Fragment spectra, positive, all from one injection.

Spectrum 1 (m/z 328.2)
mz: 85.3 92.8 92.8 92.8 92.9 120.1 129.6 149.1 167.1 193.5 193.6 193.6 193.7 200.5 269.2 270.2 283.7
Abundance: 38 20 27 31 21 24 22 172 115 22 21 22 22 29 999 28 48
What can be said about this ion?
Tentative composition C18H34NO4+. This scan alone may not settle the call. tR 516 s.

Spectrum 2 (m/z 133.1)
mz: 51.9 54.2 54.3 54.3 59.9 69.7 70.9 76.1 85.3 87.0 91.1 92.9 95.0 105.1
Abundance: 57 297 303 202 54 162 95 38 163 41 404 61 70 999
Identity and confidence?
Tentative composition C10H13+. The call may need more than this one scan. tR 543 s.

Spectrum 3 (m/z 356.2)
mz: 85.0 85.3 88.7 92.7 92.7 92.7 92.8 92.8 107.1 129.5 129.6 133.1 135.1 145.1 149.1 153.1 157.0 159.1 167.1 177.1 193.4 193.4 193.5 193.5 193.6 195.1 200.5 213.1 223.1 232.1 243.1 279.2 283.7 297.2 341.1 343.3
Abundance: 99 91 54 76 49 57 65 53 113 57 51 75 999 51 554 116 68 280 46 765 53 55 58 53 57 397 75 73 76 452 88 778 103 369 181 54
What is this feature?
Tentative composition C19H34NO5+. This scan alone may not settle the call. tR 477 s.

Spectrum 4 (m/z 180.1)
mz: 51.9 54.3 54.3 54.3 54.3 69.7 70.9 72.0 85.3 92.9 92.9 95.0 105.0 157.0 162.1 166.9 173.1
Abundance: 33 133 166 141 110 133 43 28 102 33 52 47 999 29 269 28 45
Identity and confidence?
Ion formula C9H10NO3+; adduct and structure open. This scan alone may not settle the call. tR 586 s.

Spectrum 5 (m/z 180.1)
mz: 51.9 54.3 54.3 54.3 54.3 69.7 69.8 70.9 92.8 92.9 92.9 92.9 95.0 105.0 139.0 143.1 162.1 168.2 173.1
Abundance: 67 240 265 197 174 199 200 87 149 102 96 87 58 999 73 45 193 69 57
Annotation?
Tentative composition C9H10NO3+. This scan alone may not settle the call. tR 638 s.

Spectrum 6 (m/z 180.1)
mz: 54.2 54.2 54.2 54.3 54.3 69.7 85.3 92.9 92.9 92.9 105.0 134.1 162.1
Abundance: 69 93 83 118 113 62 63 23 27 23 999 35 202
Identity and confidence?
Tentatively Hippuric acid, O=C(O)CNC(=O)c1ccccc1 (C9H9NO3, [M+H]+). Class: Benzene and substituted derivatives. This scan alone may not settle the call. tR 537 s.
Ranked candidates for C9H9NO3 [M+H]+: Hippuric acid, O=C(O)CNC(=O)c1ccccc1, p=0.58 | something else, p=0.42

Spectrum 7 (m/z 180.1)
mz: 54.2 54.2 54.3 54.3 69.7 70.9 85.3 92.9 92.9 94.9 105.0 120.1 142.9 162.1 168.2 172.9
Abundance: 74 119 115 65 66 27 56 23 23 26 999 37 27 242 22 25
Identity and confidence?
[M+H]+ of C9H9NO3; a weak lead is Hippuric acid, O=C(O)CNC(=O)c1ccccc1 or something close to it. This scan alone may not settle the call. tR 491 s.
Ranked candidates for C9H9NO3 [M+H]+: Hippuric acid, O=C(O)CNC(=O)c1ccccc1, p=0.15 | something else, p=0.85

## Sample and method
Source: Homo sapiens
MS platform: LTQ Orbitrap
Sample metadata: material: urine; method: positive ionization, DDA, LTQ Orbitrap; time: 24 h; treatment: blueberry (Vaccinium corymbosum) supplement
Dataset: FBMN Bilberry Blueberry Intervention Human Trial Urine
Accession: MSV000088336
